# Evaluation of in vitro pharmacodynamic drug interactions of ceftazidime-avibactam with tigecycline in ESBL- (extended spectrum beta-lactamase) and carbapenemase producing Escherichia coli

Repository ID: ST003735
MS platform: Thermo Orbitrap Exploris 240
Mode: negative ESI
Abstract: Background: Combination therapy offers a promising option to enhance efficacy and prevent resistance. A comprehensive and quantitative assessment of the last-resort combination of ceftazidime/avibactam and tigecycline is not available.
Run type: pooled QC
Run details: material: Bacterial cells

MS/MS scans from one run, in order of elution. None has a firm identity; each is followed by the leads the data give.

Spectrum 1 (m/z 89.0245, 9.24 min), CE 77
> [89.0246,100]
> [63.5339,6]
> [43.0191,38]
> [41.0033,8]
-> The ion is C3H5O3-.
Fragment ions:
  41.0033 C2HO-
  43.0191 C2H3O-
  89.0246 precursor

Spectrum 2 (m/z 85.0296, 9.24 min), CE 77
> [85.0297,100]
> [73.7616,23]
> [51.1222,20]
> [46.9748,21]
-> The ion is C4H5O2-. A better scan would help confirm this.

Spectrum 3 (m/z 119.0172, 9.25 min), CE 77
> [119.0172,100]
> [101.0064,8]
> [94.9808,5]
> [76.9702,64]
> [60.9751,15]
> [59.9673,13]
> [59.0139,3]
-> Best ion formula, uncertain: C4H7O2S-.
Fragment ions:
  59.0139 C2H3O2-
  60.9751 CHOS-
  76.9702 CHO2S-
  101.0064 C4H5OS-
  119.0172 precursor

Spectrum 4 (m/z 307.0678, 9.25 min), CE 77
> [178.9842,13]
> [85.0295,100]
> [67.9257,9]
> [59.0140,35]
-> Best ion formula, uncertain: C11H15O10-. A better scan would help confirm this.
Fragment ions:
  59.0140 C2H3O2-
  85.0295 C4H5O2-
  178.9842 C4H3O8-
Candidates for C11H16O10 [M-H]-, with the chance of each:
  diacetyl 2-(2,3-dihydroxypropoxy)-3-hydroxybutanedioate, CC(=O)OC(=O)C(O)C(OCC(O)CO)C(=O)OC(C)=O: 0.09
  C=C(CC(=O)O)C(=O)OC(C(=O)O)C(O)C(O)C(O)CO: 0.03
  CC(=O)OC(C(=O)O)C(OC(C)=O)C(=O)OC(CO)CO: 0.03
  none of these: 0.85

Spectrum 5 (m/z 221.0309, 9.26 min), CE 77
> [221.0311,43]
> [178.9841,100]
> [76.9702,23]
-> Reads as inorganic or metal-containing ion.

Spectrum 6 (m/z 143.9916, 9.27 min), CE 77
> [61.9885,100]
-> Reads as salt cluster ion (C2H3NO5Na-).

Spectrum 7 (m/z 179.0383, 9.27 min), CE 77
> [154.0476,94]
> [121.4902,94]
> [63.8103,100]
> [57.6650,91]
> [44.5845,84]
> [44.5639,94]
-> The ion is C6H11O4S-. A better scan would help confirm this. Much of the strong signal is not assigned to this ion.

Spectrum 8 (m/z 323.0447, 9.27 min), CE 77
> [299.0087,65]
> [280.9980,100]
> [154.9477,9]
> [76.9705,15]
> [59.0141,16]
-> Losses from the precursor: C3H6 to 280.9980. No formula scored well. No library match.

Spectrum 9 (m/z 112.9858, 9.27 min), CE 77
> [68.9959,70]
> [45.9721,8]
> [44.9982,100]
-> The ion is C2F3O2-. A better scan would help confirm this.

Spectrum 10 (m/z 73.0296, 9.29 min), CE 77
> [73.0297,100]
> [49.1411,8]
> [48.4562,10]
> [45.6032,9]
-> The ion is C3H5O2-. A better scan would help confirm this.

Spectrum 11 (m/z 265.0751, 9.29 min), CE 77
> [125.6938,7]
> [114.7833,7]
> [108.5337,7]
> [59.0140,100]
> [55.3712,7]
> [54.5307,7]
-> Ion C10H17O6S-, likely [M-H]- of C10H18O6S; structure open. A better scan would help confirm this.
Fragment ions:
  59.0140 C2H3O2-

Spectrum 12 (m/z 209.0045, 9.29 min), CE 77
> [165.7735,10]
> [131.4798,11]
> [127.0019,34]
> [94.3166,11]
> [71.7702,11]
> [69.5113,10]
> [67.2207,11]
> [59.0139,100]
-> Reads as salt cluster ion (C5H7O6Na2-).

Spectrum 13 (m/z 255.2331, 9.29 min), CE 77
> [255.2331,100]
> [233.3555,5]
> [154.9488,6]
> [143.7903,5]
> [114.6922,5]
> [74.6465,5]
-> The ion is C16H31O2-. A better scan would help confirm this.

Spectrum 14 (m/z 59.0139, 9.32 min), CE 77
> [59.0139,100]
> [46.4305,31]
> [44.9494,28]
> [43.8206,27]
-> The ion is C2H3O2-. A better scan would help confirm this.

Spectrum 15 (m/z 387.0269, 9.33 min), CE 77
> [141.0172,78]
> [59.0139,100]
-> Reads as salt cluster ion (C10H15O10Na4-). A better scan would help confirm this.

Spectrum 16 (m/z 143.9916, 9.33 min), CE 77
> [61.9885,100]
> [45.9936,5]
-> Reads as salt cluster ion (C2H3NO5Na-). A better scan would help confirm this.

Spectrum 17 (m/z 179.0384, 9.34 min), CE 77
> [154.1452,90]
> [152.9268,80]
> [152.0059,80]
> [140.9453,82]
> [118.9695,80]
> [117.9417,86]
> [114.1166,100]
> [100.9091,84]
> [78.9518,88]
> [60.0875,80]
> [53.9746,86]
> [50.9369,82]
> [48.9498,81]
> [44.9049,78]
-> Reads as inorganic or metal-containing ion.

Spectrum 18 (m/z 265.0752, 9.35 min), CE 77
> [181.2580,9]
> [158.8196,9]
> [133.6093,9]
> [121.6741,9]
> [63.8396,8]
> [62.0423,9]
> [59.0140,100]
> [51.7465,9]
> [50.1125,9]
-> Best ion formula, uncertain: C10H17O6S-.
Fragment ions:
  59.0140 C2H3O2-

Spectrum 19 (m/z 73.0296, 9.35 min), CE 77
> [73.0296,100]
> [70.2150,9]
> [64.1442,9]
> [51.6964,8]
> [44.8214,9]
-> Best ion formula, uncertain: C3H5O2-. A better scan would help confirm this.

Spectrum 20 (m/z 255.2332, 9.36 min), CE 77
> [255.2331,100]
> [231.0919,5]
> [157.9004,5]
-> Best ion formula, uncertain: C16H31O2-. A better scan would help confirm this.

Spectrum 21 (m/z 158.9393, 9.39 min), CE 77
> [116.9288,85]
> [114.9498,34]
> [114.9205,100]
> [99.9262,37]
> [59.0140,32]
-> Reads as inorganic or metal-containing ion.

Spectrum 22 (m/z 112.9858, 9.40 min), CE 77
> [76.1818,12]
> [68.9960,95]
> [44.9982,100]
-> The ion is C2F3O2-.

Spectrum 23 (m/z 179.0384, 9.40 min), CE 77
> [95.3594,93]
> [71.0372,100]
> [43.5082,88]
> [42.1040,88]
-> Best ion formula, uncertain: C6H11O4S-. A better scan would help confirm this. Much of the strong signal is not assigned to this ion.

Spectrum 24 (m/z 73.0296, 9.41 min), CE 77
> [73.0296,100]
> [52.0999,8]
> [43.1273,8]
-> The ion is C3H5O2-. A better scan would help confirm this.

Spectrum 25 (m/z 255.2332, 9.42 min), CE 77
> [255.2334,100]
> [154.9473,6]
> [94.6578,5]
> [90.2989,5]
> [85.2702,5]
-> The ion is C16H31O2-. A better scan would help confirm this.

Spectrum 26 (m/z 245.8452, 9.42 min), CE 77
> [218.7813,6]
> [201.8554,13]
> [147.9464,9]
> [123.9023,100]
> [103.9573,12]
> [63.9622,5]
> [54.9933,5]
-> Reads as inorganic or metal-containing ion.

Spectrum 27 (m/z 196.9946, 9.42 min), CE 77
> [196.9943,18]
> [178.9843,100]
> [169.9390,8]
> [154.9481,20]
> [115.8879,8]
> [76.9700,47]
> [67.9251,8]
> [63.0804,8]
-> Reads as inorganic or metal-containing ion.

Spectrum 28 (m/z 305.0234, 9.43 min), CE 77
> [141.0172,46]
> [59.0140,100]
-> Reads as salt cluster ion (C8H12O8Na3-).

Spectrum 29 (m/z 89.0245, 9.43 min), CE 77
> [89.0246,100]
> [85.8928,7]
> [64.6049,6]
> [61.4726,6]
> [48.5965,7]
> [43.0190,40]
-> The ion is C3H5O3-. A better scan would help confirm this.
Fragment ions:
  43.0190 C2H3O-
  89.0246 precursor
